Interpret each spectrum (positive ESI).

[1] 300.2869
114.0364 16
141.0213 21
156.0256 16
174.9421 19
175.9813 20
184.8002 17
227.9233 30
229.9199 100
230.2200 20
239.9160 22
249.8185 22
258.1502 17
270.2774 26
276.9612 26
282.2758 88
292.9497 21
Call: Likely formula C18H37NO2 ([M+H]+, ion C18H38NO2+). Eluted at 28.6 min.

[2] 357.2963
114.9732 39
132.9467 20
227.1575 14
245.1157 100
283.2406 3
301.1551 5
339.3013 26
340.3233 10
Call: Best ion formula, uncertain: C21H41O4+. This scan alone may not settle the call. Much of the strong signal is not assigned to this ion. Eluted at 29.2 min.

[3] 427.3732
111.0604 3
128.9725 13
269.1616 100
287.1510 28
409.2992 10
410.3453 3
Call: Ion formula C26H51O4+; adduct and structure open. This scan alone may not settle the call. Much of the strong signal is not assigned to this ion. Eluted at 29.2 min.

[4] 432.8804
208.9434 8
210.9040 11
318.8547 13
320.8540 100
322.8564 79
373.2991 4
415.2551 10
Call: Reads as inorganic or metal-containing ion. Estimated probability 0.80. Eluted at 29.0 min.

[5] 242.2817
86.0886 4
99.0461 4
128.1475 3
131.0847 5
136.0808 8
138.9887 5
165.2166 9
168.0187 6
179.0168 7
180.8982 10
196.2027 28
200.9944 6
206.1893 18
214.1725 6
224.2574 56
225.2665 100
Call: Best ion formula, uncertain: C16H36N+. Much of the strong signal is not assigned to this ion. Eluted at 28.7 min.

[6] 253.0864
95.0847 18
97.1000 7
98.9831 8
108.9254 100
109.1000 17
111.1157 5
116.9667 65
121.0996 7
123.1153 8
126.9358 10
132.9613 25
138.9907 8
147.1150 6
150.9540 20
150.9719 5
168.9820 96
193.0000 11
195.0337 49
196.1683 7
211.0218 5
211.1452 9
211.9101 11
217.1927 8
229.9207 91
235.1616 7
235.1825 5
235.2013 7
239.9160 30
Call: Low-mass fragments fit 147.1150 C11H15+, 123.1153 C9H15+, 121.0996 C9H13+, 109.1000 C8H13+, 97.1000 C7H13+, 95.0847 C7H11+. No formula scored well. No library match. Eluted at 29.3 min.

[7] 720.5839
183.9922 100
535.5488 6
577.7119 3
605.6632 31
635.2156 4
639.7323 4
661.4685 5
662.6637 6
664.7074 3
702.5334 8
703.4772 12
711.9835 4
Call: Best ion formula, uncertain: C40H83NO7P+. Eluted at 29.7 min.

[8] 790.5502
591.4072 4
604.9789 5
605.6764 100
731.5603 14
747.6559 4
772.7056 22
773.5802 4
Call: Best ion formula, uncertain: C42H81NO10P+. This scan alone may not settle the call. Much of the strong signal is not assigned to this ion. Eluted at 30.1 min.

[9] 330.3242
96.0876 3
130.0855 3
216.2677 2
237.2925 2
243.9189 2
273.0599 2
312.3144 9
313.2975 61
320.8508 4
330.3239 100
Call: Neutral losses: NH3 to 313.2975, H2O to 312.3144. No formula scored well. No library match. Eluted at 28.7 min.

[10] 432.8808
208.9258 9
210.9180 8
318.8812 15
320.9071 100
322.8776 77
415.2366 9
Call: Reads as inorganic or metal-containing ion. This scan alone may not settle the call. Estimated probability 0.78. Eluted at 30.0 min.

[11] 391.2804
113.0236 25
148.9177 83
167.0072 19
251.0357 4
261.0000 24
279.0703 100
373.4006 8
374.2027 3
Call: Best ion formula, uncertain: C24H39O4+. This scan alone may not settle the call. Much of the strong signal is not assigned to this ion. Eluted at 28.9 min.

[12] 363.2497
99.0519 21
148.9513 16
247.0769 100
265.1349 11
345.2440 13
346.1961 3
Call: Best ion formula, uncertain: C22H35O4+. Much of the strong signal is not assigned to this ion. Eluted at 29.8 min.

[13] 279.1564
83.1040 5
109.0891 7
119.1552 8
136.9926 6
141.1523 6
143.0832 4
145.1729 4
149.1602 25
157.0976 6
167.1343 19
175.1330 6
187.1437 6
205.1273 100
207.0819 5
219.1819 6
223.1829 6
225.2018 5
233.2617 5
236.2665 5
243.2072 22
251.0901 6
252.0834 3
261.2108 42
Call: Ion formula C16H23O4+; adduct and structure open. This scan alone may not settle the call. Much of the strong signal is not assigned to this ion. Eluted at 29.9 min.

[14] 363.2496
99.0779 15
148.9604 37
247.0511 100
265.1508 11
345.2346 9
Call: Ion formula C22H35O4+; adduct and structure open. This scan alone may not settle the call. Much of the strong signal is not assigned to this ion. Eluted at 28.7 min.

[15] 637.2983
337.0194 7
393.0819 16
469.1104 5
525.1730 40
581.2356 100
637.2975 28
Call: Tentatively CC(C)(C)c1ccc(OP2(=O)OCC3(CO2)COP(=O)(Oc2ccc(C(C)(C)C)cc2C(C)(C)C)OC3)c(C(C)(C)C)c1 (C33H50O8P2, [M+H]+). This scan alone may not settle the call. Estimated probability 0.59. Eluted at 29.5 min.
Peaks: 337.0194 C11H15O8P2+; 393.0819 C15H23O8P2+; 525.1730 C25H35O8P2+; 581.2356 C29H43O8P2+; 637.2975 precursor
Ranked candidates for C33H50O8P2 [M+H]+: CC(C)(C)c1ccc(OP2(=O)OCC3(CO2)COP(=O)(Oc2ccc(C(C)(C)C)cc2C(C)(C)C)OC3)c(C(C)(C)C)c1, p=0.59; other, p=0.41

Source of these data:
Species: Homo sapiens
Instrument: LTQ Orbitrap Velos
Run details: material: cultured lung cells, lipid extract; time: 12 h; method: lipidomics LC-MS/MS, positive mode, C18 column, LTQ Orbitrap Velos; extract: MPLEx chloroform/methanol, organic phase (lipids); strain: Calu-3; treatment: pandemic H1N1 influenza virus (Cal04)
Dataset: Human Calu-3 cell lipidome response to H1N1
